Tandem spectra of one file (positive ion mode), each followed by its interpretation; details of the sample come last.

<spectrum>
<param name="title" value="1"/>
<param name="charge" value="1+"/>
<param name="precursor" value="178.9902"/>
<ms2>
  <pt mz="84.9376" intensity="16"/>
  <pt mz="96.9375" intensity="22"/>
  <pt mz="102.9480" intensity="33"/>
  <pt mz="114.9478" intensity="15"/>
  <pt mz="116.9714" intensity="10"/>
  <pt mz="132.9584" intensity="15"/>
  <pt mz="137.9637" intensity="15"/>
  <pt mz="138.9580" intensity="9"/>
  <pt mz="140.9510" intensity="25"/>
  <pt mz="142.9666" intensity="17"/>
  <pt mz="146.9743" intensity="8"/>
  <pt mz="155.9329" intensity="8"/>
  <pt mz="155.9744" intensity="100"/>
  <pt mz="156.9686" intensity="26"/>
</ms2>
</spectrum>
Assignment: Reads as inorganic or metal-containing ion. Confidence 0.80. Elutes at 11.9 min.

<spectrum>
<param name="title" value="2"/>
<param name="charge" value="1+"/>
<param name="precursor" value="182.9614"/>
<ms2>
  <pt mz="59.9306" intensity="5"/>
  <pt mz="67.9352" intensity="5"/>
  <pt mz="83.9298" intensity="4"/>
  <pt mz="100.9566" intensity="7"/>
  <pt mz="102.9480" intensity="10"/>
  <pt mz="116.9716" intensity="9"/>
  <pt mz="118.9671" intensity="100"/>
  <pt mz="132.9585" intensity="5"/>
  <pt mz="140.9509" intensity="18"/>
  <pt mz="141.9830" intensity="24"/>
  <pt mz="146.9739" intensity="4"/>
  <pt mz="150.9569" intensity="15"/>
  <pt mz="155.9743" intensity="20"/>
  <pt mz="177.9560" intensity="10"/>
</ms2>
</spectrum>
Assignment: Reads as inorganic or metal-containing ion. Confidence 0.80. Elutes at 11.8 min.

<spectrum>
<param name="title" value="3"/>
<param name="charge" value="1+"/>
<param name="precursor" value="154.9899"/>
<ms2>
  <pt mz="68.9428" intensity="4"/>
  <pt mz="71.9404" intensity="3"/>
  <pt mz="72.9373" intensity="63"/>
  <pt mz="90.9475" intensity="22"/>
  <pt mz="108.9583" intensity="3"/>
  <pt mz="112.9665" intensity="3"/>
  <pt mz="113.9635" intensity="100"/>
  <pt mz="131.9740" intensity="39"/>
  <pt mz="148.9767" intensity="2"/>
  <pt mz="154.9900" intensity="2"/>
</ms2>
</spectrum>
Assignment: Reads as inorganic or metal-containing ion. Confidence 0.80. Elutes at 11.8 min.

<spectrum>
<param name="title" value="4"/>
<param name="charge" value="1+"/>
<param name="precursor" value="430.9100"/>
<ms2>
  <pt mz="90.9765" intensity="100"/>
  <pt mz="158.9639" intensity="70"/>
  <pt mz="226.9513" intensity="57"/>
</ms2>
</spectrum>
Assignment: Reads as inorganic or metal-containing ion. Confidence 0.80. Elutes at 11.8 min.

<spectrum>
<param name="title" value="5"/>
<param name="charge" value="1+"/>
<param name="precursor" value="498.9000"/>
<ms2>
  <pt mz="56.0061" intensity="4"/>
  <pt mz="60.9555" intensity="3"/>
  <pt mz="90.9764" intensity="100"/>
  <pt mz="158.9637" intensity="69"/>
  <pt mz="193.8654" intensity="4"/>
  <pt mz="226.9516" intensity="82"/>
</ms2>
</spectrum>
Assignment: Likely salt cluster ion: C7H3O10F6Na6+. Confidence 0.96. Elutes at 11.8 min.

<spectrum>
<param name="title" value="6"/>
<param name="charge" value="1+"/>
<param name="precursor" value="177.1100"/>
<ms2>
  <pt mz="58.0656" intensity="6" ann="C3H8N+"/>
  <pt mz="91.0539" intensity="5" ann="C7H7+ loss of C2H6N4"/>
  <pt mz="95.0602" intensity="2" ann="C5H7N2+ loss of C4H6N2"/>
  <pt mz="119.0488" intensity="16"/>
  <pt mz="134.0712" intensity="4" ann="C7H8N3+ loss of C2H5N"/>
  <pt mz="135.0916" intensity="7" ann="C8H11N2+ loss of CH2N2"/>
  <pt mz="136.0868" intensity="16" ann="C7H10N3+ loss of C2H3N"/>
  <pt mz="137.0945" intensity="4" ann="C7H11N3+•"/>
  <pt mz="148.0861" intensity="4" ann="C8H10N3+ loss of CH3N"/>
  <pt mz="150.1021" intensity="2" ann="C8H12N3+ loss of HCN"/>
  <pt mz="159.0664" intensity="2"/>
  <pt mz="159.0910" intensity="2"/>
  <pt mz="160.0866" intensity="5" ann="C9H10N3+ loss of NH3"/>
  <pt mz="177.1132" intensity="100" ann="C9H13N4+ (precursor)"/>
</ms2>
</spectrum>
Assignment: Ion formula C9H13N4+; adduct and structure open. Confidence 0.92. Elutes at 11.8 min.

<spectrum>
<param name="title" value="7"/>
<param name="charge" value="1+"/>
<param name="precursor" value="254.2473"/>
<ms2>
  <pt mz="55.0546" intensity="8" ann="C4H7+"/>
  <pt mz="57.0702" intensity="15" ann="C4H9+"/>
  <pt mz="60.0448" intensity="25" ann="C2H6NO+"/>
  <pt mz="69.0701" intensity="31" ann="C5H9+"/>
  <pt mz="71.0856" intensity="5" ann="C5H11+"/>
  <pt mz="83.0856" intensity="25" ann="C6H11+"/>
  <pt mz="97.1009" intensity="12" ann="C7H13+"/>
  <pt mz="111.1165" intensity="11" ann="C8H15+"/>
  <pt mz="172.0862" intensity="8"/>
  <pt mz="212.2370" intensity="50" ann="C14H30N+ loss of C2H2O"/>
  <pt mz="213.1144" intensity="14"/>
  <pt mz="220.8831" intensity="8"/>
  <pt mz="237.1129" intensity="19"/>
  <pt mz="254.2471" intensity="100" ann="C16H32NO+ (precursor)"/>
</ms2>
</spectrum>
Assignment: Likely formula C16H31NO ([M+H]+, ion C16H32NO+). Confidence 0.78. Elutes at 11.8 min.

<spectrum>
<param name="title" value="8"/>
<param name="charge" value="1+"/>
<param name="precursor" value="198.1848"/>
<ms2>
  <pt mz="55.0547" intensity="6" ann="C4H7+"/>
  <pt mz="60.0447" intensity="21" ann="C2H6NO+"/>
  <pt mz="69.0703" intensity="9" ann="C5H9+"/>
  <pt mz="74.0966" intensity="28" ann="C4H12N+"/>
  <pt mz="83.0854" intensity="54" ann="C6H11+"/>
  <pt mz="91.0541" intensity="100" ann="C7H7+"/>
  <pt mz="97.1010" intensity="10" ann="C7H13+"/>
  <pt mz="113.9635" intensity="7"/>
  <pt mz="115.9641" intensity="52"/>
  <pt mz="133.9746" intensity="10"/>
  <pt mz="139.1477" intensity="8" ann="C10H19+ loss of C2H5NO"/>
  <pt mz="156.1747" intensity="51" ann="C10H22N+ loss of C2H2O"/>
  <pt mz="181.1005" intensity="6"/>
  <pt mz="198.1844" intensity="87" ann="C12H24NO+ (precursor)"/>
</ms2>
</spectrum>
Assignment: Likely formula C12H23NO ([M+H]+, ion C12H24NO+). Confidence 0.84. Elutes at 11.8 min.

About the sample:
Sample origin: Mus musculus
Mass spectrometer: Q Exactive
Sample metadata: latitude and longitude as deposited: 42.06 N, 87.67 W; sleep: ad libitum; method: C18 reverse phase, positive mode, Q Exactive; material: stool; time: post stress; extract: methanol-water (1:1); treatment: BBS (control); strain: C57BL/6N
Data set: ONR Primary - Stool
